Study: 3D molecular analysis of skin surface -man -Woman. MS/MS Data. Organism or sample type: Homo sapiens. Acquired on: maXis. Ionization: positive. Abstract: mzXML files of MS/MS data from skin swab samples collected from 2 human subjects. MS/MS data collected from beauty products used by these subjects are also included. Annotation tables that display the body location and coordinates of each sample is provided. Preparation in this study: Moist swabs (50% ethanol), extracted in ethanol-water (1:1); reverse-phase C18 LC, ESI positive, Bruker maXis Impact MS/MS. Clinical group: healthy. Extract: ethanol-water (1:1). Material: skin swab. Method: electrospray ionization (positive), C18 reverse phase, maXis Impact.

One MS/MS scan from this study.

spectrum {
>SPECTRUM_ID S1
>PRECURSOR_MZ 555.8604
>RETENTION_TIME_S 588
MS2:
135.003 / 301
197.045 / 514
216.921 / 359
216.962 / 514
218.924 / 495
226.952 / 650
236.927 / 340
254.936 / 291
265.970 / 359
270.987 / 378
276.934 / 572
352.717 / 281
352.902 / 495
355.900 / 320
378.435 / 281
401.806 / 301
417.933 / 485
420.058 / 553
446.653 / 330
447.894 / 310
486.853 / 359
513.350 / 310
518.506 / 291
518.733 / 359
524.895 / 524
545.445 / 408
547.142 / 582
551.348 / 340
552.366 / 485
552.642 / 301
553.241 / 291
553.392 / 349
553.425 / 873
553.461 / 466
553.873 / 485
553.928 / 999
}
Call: Likely inorganic or metal-containing ion.
